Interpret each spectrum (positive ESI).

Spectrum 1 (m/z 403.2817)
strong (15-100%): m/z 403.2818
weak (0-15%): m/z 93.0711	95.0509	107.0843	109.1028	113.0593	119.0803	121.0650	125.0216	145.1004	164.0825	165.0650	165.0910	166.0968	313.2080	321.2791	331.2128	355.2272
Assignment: By mass alone: 145.1004 C11H13+, 121.0650 C8H9O+. No formula scored well. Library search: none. RT 11.6 min.

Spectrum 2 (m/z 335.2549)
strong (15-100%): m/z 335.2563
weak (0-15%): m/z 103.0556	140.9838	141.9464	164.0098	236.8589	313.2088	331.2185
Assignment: The ion is C19H36NaO3+. This ion alone may not settle the call. RT 11.6 min.

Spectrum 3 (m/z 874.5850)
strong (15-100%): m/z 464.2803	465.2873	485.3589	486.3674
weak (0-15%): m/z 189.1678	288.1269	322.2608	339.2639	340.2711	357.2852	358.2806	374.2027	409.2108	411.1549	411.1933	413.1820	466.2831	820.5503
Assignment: Tentatively CC(CCC(=O)OC1CCC2(C)C(C1)CC(O)C1C2CCC2(C)C(C(C)CCC(=O)NCCS(=O)(=O)O)CCC12)C1CCC2C3C(O)CC4CC(O)CCC4(C)C3CCC12C or a related isomer (C50H83NO9S, [M+H]+). Class: Steroids and steroid derivatives. This scan alone may not settle the call. RT 11.7 min.
Structure candidates for C50H83NO9S [M+H]+, most likely first: 17% CC(CCC(=O)OC1CCC2(C)C(CCC3C2CC(O)C2(C)C(C(C)CCC(=O)NCCS(=O)(=O)O)CCC32)C1)C1CCC2C3C(O)CC4CC(O)CCC4(C)C3CCC12C; 13% CC(CCC(=O)OC1CCC2(C)C(C1)CC(O)C1C2CCC2(C)C(C(C)CCC(=O)NCCS(=O)(=O)O)CCC12)C1CCC2C3C(O)CC4CC(O)CCC4(C)C3CCC12C; 3% CC(CCC(=O)OC1CCC2(C)C(CCC3C2CC(O)C2(C)C(C(C)CCC(=O)NCCS(=O)(=O)O)CCC32)C1)C1CCC2C3CCC4CC(O)CCC4(C)C3CC(O)C12C (in silico); 67% not listed

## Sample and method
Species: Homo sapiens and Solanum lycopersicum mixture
MS platform: maXis
Preparation in this study: Extraction in 70/30 MeOH/water, Oasis HLB SPE, resuspension with amitriptyline internal standard. UHPLC on Kinetex C18 or C18 polar columns, Maxis II qTOF, positive mode, triplicate injections.
Sample: extract: 70/30 methanol/water, SPE Oasis HLB; material: mixture of human serum (NIST SRM 1950), human fecal extracts and tomato seedling extract; serum percent: 20
Project: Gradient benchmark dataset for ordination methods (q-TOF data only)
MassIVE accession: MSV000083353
